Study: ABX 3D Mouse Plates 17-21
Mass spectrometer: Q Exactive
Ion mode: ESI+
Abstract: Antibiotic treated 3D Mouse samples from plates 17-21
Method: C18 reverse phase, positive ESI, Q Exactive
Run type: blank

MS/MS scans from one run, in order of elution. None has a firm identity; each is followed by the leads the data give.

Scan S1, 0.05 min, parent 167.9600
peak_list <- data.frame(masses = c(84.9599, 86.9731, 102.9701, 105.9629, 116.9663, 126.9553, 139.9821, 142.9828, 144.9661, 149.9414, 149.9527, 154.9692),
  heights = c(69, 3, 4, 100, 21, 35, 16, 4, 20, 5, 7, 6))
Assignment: Likely inorganic or metal-containing ion.

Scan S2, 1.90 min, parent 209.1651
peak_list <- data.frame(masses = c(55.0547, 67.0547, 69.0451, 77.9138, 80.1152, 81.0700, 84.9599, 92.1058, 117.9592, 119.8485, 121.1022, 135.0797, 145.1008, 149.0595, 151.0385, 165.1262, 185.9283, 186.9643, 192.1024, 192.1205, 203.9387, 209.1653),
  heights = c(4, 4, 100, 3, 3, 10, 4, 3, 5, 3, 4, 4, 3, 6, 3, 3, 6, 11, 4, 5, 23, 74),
  annotation = c(NA, NA, "C3H5N2+", NA, NA, "C6H9+", NA, NA, NA, NA, "C9H13+", NA, NA, NA, NA, NA, NA, NA, NA, NA, NA, "precursor"))
Assignment: Ion C12H21N2O+, likely [M+H]+ of C12H20N2O; structure open.
Candidates for C12H20N2O [M+H]+, with the chance of each: 0.40 1-imidazol-1-ylnonan-1-one, CCCCCCCCC(=O)n1ccnc1; 0.04 3-imidazol-1-yl-4-propan-2-ylcyclohexan-1-ol, CC(C)C1CCC(O)CC1n1ccnc1; 0.03 1-cyclohexyl-3-imidazol-1-ylpropan-2-ol, OC(CC1CCCCC1)Cn1ccnc1; 0.53 other

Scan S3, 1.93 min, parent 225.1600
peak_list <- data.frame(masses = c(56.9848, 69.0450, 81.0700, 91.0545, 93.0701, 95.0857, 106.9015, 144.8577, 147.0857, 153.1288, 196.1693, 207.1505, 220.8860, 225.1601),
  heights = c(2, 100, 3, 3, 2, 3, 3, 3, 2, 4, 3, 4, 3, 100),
  annotation = c(NA, "C3H5N2+", NA, NA, NA, NA, NA, NA, NA, NA, NA, NA, NA, "precursor"))
Assignment: Ion C12H21N2O2+, likely [M+H]+ of C12H20N2O2; structure open.

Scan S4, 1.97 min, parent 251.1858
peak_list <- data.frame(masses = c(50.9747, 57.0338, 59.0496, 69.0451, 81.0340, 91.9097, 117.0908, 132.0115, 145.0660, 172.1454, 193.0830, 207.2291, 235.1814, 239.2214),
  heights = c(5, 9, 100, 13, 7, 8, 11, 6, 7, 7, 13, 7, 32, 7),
  annotation = c(NA, "C3H5O+", "C3H7O+", NA, "C5H5O+", NA, "C6H13O2+", NA, NA, NA, NA, NA, NA, NA))
Assignment: [M+H]+ of C12H26O5; best candidate, uncertain: Tetrapropylene glycol, CC(O)COC(C)COC(C)COC(C)CO. Class: Organooxygen compounds.
Candidates for C12H26O5 [M+H]+, with the chance of each: 0.66 Tetrapropylene glycol, CC(O)COC(C)COC(C)COC(C)CO; 0.34 other

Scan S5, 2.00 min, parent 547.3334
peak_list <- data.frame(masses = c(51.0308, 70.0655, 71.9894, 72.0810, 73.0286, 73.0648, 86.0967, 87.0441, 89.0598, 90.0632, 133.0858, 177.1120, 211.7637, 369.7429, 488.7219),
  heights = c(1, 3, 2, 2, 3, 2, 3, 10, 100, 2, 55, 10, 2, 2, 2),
  annotation = c(NA, NA, NA, NA, NA, NA, NA, "C4H7O2+", "C4H9O2+", NA, "C6H13O3+", "C8H17O4+", NA, NA, NA))
Assignment: Likely dodecaethylene glycol, OCCOCCOCCOCCOCCOCCOCCOCCOCCOCCOCCOCCO (C24H50O13, [M+H]+). Class: Organooxygen compounds.
Candidates for C24H50O13 [M+H]+, with the chance of each: 0.83 dodecaethylene glycol, OCCOCCOCCOCCOCCOCCOCCOCCOCCOCCOCCOCCO; 0.17 other

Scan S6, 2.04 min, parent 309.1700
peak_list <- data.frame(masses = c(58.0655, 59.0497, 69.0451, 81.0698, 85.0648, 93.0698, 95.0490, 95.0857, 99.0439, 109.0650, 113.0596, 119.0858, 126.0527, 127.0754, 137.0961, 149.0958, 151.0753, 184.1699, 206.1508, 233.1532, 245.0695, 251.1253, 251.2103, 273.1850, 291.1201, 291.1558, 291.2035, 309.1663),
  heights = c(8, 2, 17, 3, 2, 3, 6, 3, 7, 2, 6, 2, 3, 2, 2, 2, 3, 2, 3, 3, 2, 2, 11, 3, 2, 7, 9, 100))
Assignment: No formula scored well. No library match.

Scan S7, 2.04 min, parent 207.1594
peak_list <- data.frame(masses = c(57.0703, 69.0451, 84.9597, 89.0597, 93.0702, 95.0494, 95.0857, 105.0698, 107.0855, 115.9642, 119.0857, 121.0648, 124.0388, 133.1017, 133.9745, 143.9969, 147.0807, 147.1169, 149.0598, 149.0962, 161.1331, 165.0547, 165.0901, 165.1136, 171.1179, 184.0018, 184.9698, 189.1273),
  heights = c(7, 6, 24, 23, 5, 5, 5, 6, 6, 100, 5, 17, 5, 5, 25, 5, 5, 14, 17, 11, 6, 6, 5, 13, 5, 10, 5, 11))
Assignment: Tentative composition C10H23O4+. The call may need more than this one scan. Some main peaks are unassigned, so the spectrum may be mixed.

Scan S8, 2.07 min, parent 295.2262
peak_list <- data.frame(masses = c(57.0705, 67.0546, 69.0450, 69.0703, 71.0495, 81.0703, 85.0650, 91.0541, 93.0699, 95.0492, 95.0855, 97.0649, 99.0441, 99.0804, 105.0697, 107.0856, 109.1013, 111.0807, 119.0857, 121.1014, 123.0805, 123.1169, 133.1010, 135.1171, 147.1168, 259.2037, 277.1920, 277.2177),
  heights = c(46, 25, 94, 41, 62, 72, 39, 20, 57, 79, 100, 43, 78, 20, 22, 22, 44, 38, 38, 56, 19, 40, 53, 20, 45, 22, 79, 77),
  annotation = c("C4H9+", "C5H7+", NA, "C5H9+", "C4H7O+", "C6H9+", "C5H9O+", "C7H7+", "C7H9+", "C6H7O+", "C7H11+", "C6H9O+", "C5H7O2+", "C6H11O+", "C8H9+", "C8H11+", "C8H13+", "C7H11O+", "C9H11+", "C9H13+", "C8H11O+", "C9H15+", "C10H13+", "C10H15+", "C11H15+", NA, NA, "C18H29O2+"))
Assignment: Ion C18H31O3+, likely [M+H]+ of C18H30O3; structure open.

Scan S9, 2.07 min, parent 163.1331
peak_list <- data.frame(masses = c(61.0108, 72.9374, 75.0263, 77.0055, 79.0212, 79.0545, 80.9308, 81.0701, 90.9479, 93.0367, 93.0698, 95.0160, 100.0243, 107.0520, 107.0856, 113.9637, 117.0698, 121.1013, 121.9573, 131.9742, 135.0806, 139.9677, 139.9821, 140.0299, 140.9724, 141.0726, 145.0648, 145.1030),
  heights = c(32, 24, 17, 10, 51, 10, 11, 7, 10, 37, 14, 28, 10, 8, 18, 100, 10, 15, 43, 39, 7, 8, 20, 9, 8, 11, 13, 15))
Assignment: Tentative composition C8H19O3+. The call may need more than this one scan. Some main peaks are unassigned, so the spectrum may be mixed.

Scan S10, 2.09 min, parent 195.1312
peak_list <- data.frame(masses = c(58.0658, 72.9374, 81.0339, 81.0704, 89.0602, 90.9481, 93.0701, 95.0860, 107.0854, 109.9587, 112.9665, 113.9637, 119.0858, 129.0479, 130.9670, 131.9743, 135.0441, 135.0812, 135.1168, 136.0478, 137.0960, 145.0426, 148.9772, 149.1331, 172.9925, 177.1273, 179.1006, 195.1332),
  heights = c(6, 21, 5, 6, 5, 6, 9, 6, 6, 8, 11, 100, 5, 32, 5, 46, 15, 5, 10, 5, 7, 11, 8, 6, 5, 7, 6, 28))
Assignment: No formula scored well. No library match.

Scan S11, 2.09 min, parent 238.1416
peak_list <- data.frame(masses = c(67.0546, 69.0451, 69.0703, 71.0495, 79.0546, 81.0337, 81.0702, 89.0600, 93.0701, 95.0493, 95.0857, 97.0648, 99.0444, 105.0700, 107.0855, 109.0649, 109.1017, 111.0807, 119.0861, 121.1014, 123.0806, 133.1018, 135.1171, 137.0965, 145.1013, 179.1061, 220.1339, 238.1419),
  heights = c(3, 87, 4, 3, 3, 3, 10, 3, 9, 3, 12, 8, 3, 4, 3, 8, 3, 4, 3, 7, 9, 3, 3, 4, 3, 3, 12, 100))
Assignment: No formula scored well. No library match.

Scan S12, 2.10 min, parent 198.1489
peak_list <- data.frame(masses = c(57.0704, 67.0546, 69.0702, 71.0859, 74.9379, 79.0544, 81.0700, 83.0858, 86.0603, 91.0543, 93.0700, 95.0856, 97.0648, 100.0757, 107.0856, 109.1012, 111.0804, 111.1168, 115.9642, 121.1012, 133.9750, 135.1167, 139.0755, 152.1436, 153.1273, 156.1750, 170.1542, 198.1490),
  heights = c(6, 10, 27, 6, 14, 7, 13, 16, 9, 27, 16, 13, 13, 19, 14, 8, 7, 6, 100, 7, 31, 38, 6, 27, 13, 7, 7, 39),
  annotation = c("C4H9+", "C5H7+", "C5H9+", "C5H11+", NA, "C6H7+", "C6H9+", "C6H11+", "C4H8NO+", "C7H7+", "C7H9+", "C7H11+", "C6H9O+", "C5H10NO+", "C8H11+", "C8H13+", "C7H11O+", "C8H15+", NA, "C9H13+", NA, "C10H15+", "C8H11O2+", "C10H18N+", "C10H17O+", NA, "C10H20NO+", "precursor"))
Assignment: Tentative composition C11H20NO2+. The call may need more than this one scan.

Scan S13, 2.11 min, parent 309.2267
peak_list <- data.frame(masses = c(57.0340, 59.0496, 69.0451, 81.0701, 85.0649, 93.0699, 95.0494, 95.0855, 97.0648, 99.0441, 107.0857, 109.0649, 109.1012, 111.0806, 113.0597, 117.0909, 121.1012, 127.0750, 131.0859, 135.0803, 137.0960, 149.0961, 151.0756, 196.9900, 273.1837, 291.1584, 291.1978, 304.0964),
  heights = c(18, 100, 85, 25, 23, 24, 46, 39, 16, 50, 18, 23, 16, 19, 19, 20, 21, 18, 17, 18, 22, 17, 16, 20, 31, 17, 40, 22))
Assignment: No formula scored well. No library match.

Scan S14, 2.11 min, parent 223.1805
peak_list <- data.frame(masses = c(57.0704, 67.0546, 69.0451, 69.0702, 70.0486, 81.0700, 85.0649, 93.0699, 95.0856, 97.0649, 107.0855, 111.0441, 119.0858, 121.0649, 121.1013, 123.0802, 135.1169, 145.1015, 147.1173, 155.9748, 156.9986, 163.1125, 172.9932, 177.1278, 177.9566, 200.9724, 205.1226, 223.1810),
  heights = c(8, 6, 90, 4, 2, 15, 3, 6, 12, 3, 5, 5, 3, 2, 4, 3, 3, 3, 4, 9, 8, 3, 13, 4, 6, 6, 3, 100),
  annotation = c("C4H9+", "C5H7+", "C3H5N2+", "C5H9+", NA, "C6H9+", NA, "C7H9+", "C7H11+", NA, "C8H11+", NA, NA, NA, "C9H13+", NA, NA, NA, "C11H15+", NA, NA, NA, NA, "C12H17O+", NA, NA, NA, "precursor"))
Assignment: Ion C13H23N2O+, likely [M+H]+ of C13H22N2O; structure open.

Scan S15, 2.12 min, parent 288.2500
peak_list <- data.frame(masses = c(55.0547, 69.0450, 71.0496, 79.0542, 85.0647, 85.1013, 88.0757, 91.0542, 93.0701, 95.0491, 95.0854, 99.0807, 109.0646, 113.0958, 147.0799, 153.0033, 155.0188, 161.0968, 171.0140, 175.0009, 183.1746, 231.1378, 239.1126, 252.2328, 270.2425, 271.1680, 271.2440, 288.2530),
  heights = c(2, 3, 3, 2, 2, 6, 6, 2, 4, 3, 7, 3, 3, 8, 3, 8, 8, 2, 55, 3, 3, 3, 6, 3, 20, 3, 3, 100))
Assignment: No formula scored well. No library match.

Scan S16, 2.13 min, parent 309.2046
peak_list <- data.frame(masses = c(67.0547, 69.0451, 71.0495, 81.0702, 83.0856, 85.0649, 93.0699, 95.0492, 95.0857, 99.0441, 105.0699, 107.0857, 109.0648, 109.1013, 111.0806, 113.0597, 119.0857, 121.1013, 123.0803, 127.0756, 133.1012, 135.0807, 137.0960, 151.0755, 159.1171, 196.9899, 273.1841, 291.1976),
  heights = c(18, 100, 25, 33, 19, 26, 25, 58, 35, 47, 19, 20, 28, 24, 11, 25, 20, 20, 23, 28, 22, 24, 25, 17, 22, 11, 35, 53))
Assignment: Neutral losses: 2 H2O to 273.1841. No formula scored well. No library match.

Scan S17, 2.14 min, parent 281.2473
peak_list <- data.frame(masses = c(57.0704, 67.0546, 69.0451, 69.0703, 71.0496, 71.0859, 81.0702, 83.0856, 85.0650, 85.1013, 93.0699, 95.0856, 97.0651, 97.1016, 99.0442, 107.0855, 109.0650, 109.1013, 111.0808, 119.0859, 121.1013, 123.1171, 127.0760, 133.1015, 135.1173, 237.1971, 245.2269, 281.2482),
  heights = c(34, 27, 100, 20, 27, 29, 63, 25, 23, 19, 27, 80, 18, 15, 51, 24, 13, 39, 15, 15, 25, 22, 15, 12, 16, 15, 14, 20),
  annotation = c("C4H9+", "C5H7+", NA, "C5H9+", NA, "C5H11+", "C6H9+", "C6H11+", "C5H9O+", "C6H13+", "C7H9+", "C7H11+", "C6H9O+", "C7H13+", "C5H7O2+", "C8H11+", "C7H9O+", "C8H13+", "C7H11O+", "C9H11+", "C9H13+", "C9H15+", "C7H11O2+", "C10H13+", "C10H15+", NA, "C18H29+", "precursor"))
Assignment: Ion formula C18H33O2+; adduct and structure open.

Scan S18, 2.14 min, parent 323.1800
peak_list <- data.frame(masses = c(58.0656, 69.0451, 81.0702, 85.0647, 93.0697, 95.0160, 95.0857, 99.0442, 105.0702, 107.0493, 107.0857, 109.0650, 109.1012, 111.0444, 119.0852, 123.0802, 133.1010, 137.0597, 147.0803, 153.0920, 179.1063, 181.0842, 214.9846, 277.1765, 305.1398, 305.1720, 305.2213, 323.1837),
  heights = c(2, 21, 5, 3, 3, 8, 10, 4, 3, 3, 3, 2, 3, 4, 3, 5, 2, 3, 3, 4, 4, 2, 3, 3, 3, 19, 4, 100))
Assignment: Candidate ion formulas, none certain: C13H27N2O7+ (score 0.83, explains 77%). The first would be C13H26N2O7 as [M+H]+. Under C13H27N2O7+: fragment formulas: 305.1720 C13H25N2O6+, 277.1765 C12H25N2O5+, 179.1063 C11H15O2+, 153.0920 C9H13O2+, 147.0803 C10H11O+, 137.0597 C8H9O2+, 133.1010 C10H13+, 123.0802 C8H11O+, 119.0852 C9H11+, 111.0444 C6H7O2+, 109.1012 C8H13+, 109.0650 C7H9O+, 107.0857 C8H11+, 107.0493 C7H7O+, 105.0702 C8H9+, 99.0442 C5H7O2+, 95.0857 C7H11+, 93.0697 C7H9+, 85.0647 C5H9O+, 81.0702 C6H9+, 69.0451 C3H5N2+, 58.0656 C3H8N+. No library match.

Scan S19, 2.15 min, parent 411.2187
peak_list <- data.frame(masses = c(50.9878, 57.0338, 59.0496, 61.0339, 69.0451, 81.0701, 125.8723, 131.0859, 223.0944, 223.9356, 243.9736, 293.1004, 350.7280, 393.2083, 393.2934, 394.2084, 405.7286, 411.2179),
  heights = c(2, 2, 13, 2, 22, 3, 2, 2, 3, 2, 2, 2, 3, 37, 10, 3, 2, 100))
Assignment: Neutral losses: H2O to 393.2083. Candidate ion formulas, none certain: C23H28FN4O2+ (score 0.71, explains 55%); C25H32ClN2O+ (score 0.18, explains 55%). The first would be C23H27FN4O2 as [M+H]+. Under C23H28FN4O2+: assigned ions: 393.2083 C23H26FN4O+, 81.0701 C6H9+, 69.0451 C3H5N2+, 59.0496 C3H7O+, 57.0338 C3H5O+, 50.9878 FO2+. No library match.
